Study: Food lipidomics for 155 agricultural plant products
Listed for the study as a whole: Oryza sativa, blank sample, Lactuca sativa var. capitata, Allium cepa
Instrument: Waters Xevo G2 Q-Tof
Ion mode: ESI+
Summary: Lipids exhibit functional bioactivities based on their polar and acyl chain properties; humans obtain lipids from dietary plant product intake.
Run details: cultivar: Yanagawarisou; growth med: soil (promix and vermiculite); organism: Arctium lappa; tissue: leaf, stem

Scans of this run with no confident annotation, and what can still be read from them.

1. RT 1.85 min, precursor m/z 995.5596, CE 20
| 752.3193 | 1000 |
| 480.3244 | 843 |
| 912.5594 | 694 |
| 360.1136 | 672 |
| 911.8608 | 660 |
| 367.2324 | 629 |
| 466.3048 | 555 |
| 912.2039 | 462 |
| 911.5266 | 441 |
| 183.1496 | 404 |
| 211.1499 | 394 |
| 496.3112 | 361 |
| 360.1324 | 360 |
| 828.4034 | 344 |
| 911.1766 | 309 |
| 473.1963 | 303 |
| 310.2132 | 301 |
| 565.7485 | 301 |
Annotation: Likely multiply charged ion. This ion alone may not settle the call. The spectrum may be mixed.

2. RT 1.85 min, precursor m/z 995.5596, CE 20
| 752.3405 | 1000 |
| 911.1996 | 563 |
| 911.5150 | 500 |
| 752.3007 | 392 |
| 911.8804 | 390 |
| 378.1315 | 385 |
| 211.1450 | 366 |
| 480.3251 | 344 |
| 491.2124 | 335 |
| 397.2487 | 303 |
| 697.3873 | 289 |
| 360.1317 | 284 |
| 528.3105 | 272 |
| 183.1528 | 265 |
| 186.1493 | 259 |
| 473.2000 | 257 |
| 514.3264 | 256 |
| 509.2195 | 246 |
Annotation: Likely multiply charged ion. This ion alone may not settle the call. The spectrum may be mixed.

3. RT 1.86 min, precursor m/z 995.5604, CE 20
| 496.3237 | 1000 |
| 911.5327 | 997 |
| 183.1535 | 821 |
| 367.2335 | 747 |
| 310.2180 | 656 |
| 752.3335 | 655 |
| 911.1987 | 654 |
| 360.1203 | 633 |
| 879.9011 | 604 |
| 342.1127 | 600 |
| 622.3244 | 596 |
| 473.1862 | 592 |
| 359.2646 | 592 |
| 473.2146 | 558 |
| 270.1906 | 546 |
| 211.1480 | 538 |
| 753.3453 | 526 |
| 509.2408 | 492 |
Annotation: Likely multiply charged ion. This ion alone may not settle the call. The spectrum may be mixed.

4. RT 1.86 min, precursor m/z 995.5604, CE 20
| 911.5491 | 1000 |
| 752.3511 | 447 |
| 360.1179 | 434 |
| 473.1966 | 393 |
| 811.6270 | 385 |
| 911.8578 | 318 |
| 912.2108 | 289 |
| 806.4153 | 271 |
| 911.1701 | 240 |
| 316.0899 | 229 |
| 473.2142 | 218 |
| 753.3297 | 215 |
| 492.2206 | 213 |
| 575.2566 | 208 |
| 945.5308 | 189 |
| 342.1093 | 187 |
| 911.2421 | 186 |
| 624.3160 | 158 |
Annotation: Likely multiply charged ion. This ion alone may not settle the call. The spectrum may be mixed.

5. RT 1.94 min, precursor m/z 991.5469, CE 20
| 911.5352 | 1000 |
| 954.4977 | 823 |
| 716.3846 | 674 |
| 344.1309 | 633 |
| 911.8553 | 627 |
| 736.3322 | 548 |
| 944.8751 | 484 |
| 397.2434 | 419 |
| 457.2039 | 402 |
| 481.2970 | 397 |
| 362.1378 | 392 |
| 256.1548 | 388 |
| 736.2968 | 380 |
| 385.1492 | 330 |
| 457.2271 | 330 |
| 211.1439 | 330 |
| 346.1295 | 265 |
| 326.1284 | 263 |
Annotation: Likely multiply charged ion. This ion alone may not settle the call. The spectrum may be mixed.

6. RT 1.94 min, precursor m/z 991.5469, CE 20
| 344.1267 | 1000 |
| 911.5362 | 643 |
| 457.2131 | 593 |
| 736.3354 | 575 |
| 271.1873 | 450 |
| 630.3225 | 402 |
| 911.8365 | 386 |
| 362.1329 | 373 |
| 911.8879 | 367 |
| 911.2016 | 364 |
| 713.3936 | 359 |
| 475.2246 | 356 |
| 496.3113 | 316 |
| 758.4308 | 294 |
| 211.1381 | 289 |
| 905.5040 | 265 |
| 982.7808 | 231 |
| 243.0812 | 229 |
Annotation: Likely multiply charged ion. This ion alone may not settle the call. The spectrum may be mixed.

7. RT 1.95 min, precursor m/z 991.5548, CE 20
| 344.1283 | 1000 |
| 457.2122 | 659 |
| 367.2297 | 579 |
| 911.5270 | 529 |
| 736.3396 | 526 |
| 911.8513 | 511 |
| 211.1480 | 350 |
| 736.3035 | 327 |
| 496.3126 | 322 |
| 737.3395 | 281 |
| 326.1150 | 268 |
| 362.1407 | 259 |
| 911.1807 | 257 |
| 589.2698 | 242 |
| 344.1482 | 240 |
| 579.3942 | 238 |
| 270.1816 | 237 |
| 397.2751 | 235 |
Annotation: Likely multiply charged ion. This ion alone may not settle the call. The spectrum may be mixed.

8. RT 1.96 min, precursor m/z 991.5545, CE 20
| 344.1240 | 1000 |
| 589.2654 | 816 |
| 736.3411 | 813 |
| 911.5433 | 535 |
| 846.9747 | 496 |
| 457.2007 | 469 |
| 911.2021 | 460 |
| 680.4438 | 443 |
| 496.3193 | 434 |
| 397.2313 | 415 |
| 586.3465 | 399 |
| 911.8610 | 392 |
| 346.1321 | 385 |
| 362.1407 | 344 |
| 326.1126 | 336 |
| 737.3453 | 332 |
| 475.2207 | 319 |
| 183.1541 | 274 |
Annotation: Likely multiply charged ion. This ion alone may not settle the call. The spectrum may be mixed.

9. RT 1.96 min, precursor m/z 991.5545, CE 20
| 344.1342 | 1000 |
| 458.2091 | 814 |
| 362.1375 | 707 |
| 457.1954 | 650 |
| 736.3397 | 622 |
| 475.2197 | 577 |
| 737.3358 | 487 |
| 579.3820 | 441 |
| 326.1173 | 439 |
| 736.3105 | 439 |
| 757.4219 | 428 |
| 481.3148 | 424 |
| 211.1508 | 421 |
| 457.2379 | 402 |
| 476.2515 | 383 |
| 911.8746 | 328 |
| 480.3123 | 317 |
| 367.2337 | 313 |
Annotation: Likely multiply charged ion. This ion alone may not settle the call. The spectrum may be mixed.

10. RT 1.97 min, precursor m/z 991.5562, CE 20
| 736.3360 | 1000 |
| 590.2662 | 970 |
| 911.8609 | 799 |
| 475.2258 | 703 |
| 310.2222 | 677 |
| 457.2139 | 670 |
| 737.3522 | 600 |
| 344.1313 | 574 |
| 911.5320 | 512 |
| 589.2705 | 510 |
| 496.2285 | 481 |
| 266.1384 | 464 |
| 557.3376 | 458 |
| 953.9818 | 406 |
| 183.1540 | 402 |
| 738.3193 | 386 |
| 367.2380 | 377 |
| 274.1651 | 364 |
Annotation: Likely multiply charged ion. This ion alone may not settle the call. The spectrum may be mixed.

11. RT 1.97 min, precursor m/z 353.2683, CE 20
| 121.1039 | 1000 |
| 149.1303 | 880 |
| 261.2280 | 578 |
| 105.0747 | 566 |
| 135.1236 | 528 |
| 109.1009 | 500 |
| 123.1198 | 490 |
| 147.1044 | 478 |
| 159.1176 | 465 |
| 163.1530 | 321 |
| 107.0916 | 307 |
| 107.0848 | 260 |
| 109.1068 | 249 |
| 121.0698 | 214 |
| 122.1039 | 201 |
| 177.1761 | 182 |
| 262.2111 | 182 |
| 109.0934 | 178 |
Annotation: The ion is C21H37O4+. This scan alone may not settle the call. Some main peaks are unassigned, so the spectrum may be mixed.

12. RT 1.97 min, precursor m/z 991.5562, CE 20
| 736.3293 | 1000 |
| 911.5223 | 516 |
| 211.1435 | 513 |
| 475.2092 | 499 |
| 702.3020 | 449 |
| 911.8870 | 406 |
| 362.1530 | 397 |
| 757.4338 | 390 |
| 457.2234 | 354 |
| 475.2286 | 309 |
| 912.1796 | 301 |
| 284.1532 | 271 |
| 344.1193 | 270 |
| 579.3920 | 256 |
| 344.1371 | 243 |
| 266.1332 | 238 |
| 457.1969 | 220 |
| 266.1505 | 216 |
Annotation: Likely multiply charged ion. This ion alone may not settle the call. The spectrum may be mixed.

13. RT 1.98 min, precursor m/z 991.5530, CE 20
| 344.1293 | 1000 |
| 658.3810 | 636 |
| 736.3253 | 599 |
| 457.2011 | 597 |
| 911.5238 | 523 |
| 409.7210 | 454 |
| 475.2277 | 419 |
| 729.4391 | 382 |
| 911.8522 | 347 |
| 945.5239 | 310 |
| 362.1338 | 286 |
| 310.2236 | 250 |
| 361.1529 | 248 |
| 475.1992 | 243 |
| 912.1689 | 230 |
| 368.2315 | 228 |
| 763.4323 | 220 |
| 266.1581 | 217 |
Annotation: Likely multiply charged ion. This ion alone may not settle the call. The spectrum may be mixed.

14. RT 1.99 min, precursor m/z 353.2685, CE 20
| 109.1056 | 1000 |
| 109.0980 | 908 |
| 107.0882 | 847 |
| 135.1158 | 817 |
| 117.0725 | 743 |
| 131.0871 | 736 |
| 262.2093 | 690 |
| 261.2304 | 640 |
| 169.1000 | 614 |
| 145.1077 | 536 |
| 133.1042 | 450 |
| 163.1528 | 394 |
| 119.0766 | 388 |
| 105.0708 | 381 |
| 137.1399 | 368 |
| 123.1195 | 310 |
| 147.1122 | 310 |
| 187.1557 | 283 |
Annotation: Ion formula probably C21H37O4+. Some main peaks are unassigned, so the spectrum may be mixed.

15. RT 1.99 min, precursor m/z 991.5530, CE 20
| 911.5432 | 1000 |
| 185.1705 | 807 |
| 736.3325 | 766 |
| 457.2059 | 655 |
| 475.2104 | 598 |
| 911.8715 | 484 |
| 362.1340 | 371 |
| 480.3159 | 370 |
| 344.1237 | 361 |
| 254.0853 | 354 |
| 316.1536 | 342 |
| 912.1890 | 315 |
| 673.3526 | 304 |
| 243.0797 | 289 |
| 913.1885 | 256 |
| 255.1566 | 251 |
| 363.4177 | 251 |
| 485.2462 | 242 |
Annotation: Likely multiply charged ion. This ion alone may not settle the call. The spectrum may be mixed.

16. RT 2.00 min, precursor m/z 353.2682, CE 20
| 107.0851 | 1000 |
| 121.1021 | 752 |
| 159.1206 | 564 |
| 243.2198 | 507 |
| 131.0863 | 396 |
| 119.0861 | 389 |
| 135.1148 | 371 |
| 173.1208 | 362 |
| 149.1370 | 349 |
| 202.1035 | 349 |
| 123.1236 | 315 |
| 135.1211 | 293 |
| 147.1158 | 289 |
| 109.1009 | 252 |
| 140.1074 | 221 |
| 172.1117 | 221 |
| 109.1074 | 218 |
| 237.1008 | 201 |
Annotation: Fragment formulas: 131.0863 C10H11+, 121.1021 C9H13+, 107.0851 C8H11+. Ion formula probably C21H37O4+. Some main peaks are unassigned, so the spectrum may be mixed.

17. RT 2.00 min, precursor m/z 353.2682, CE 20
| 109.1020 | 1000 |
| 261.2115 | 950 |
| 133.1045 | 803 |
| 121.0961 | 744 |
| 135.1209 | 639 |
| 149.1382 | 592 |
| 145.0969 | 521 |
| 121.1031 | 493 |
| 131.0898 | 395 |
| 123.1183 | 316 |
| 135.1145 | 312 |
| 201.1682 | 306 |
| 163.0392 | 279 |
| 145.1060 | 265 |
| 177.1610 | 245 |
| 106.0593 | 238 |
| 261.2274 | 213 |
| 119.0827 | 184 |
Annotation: The ion is C21H37O4+. This scan alone may not settle the call. Some main peaks are unassigned, so the spectrum may be mixed.

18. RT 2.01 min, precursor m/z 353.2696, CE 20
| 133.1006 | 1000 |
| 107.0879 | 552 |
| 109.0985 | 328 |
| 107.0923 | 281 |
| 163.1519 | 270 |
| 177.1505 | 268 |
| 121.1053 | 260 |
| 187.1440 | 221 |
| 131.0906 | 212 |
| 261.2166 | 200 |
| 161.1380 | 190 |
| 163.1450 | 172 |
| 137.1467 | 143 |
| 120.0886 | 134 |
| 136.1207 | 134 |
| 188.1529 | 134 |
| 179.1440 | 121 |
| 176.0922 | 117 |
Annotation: The ion is C21H37O4+. This scan alone may not settle the call. Some main peaks are unassigned, so the spectrum may be mixed.

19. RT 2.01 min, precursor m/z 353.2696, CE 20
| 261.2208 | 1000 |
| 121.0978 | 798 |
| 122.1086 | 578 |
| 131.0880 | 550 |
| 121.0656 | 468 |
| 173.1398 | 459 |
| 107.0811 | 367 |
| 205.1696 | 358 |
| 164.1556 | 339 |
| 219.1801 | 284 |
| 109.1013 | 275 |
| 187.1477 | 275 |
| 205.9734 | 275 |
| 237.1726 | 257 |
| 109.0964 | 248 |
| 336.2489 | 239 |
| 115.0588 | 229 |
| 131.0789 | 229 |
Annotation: The ion is C21H37O4+. This scan alone may not settle the call. Some main peaks are unassigned, so the spectrum may be mixed.

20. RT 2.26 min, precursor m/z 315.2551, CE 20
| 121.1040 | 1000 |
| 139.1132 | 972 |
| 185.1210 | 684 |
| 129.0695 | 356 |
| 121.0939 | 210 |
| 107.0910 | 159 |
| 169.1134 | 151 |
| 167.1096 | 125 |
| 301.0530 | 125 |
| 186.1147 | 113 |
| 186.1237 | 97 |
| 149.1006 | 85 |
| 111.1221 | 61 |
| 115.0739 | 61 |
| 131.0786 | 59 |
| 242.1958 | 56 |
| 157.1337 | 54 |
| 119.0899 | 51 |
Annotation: Main product ions: 139.1132 C9H15O+, 129.0695 C10H9+, 115.0739 C6H11O2+. The ion is C18H35O4+. Some main peaks are unassigned, so the spectrum may be mixed.

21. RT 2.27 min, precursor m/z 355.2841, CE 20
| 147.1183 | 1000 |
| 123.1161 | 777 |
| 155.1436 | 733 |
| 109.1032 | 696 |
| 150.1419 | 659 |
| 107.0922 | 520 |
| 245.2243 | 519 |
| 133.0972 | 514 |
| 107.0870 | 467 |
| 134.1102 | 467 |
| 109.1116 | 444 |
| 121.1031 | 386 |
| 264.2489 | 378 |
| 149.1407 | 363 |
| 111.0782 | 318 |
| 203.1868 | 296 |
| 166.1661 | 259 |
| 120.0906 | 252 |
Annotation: Assigned ions: 245.2243 C18H29+, 155.1436 C10H19O+, 147.1183 C11H15+, 123.1161 C9H15+. Ion formula probably C21H39O4+. Some main peaks are unassigned, so the spectrum may be mixed.

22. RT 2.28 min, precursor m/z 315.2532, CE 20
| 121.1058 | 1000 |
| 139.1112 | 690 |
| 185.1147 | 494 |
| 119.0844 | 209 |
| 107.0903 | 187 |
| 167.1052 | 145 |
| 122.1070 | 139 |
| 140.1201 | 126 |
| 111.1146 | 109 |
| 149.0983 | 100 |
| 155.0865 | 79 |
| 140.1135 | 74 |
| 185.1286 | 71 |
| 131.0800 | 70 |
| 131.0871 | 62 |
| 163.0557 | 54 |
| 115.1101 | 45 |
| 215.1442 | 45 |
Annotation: The ion is C18H35O4+. Some main peaks are unassigned, so the spectrum may be mixed.

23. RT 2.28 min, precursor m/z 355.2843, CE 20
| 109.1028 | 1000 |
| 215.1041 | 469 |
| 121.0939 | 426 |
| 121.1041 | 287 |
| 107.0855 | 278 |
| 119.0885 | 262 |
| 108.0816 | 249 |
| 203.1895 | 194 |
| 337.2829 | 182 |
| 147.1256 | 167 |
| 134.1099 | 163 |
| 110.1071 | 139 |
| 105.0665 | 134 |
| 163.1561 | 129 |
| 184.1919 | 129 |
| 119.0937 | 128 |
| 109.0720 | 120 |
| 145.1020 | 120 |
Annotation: The ion is C21H39O4+. This scan alone may not settle the call. Some main peaks are unassigned, so the spectrum may be mixed.

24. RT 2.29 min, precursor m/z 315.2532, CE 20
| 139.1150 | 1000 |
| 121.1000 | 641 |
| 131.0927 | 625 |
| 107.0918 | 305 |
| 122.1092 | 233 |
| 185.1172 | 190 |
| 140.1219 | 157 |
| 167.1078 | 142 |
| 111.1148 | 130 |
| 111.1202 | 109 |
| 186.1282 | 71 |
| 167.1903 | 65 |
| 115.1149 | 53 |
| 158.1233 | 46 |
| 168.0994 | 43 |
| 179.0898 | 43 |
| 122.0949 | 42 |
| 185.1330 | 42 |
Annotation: Fragments: 185.1172 C10H17O3+, 167.1078 C10H15O2+, 121.1000 C9H13+. Ion C18H35O4+, likely [M+H]+ of C18H34O4; structure open. Some main peaks are unassigned, so the spectrum may be mixed.

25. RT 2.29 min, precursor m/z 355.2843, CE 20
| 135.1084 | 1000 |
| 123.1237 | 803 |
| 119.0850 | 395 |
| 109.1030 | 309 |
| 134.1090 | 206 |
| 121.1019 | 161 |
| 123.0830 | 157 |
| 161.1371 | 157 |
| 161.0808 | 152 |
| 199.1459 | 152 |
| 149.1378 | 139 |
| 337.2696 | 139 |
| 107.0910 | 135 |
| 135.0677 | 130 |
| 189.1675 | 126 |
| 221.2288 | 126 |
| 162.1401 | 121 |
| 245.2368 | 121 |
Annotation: Ion formula probably C21H39O4+. Some main peaks are unassigned, so the spectrum may be mixed.
